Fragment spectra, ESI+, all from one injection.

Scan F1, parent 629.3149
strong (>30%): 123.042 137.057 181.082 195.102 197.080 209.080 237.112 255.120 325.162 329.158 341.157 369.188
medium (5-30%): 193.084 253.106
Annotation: Candidate ion formulas, none certain: C29H50NaO13+ 0.12. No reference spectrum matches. RT = 12.2 min

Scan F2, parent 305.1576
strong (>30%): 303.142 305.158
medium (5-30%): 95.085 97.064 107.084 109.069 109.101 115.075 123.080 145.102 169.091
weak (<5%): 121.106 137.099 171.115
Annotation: Candidate ion formulas, none certain: C12H26NaO7+ 0.13. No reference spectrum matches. RT = 11.4 min

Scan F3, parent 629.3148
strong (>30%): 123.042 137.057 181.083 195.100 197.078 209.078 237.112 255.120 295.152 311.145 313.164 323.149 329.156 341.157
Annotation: Candidate ion formulas, none certain: C29H50NaO13+ 0.12. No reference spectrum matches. RT = 12.1 min

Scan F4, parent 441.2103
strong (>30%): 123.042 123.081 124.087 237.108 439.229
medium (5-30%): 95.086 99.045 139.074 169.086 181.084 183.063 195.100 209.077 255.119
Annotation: Candidate ion formulas, none certain: C20H34NaO9+ 0.13. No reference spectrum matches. RT = 11.7 min

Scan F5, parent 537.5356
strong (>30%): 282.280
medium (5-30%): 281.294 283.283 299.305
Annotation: Tentatively N-[2-(hexadecanoylamino)ethyl]hexadecanamide, CCCCCCCCCCCCCCCC(=O)NCCNC(=O)CCCCCCCCCCCCCCC or a related isomer (C34H68N2O2, [M+H]+). Likely class: Fatty Acyls. RT = 11.7 min.
Fragment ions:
  m/z 299.305 C18H39N2O+
  m/z 282.280 C18H36NO+
  m/z 281.294 C18H37N2+
Chance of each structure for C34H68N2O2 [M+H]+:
  N-[2-(hexadecanoylamino)ethyl]hexadecanamide, CCCCCCCCCCCCCCCC(=O)NCCNC(=O)CCCCCCCCCCCCCCC 67%
  none of these 33%

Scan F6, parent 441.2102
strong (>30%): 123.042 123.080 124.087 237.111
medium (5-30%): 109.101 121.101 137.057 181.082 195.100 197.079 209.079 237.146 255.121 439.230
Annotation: Formula: undetermined. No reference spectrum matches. RT = 11.6 min

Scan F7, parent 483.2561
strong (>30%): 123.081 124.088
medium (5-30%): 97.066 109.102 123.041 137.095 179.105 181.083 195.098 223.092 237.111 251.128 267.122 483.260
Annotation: Candidate ion formulas, none certain: C20H39N2O11+ 0.13. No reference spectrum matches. RT = 11.7 min

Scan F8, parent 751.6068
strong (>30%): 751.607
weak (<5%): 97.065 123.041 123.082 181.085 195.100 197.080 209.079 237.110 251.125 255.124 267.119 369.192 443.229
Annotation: Candidate ion formulas, none certain: C43H84NaO8+ 0.14. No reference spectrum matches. RT = 11.8 min

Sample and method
Organism or sample type: Homo sapiens
Acquired on: maXis
Study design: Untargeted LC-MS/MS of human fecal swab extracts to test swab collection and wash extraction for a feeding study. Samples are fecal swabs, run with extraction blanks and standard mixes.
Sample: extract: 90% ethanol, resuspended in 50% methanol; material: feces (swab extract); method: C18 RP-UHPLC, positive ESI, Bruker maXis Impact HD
Dataset: feeding study
Accession: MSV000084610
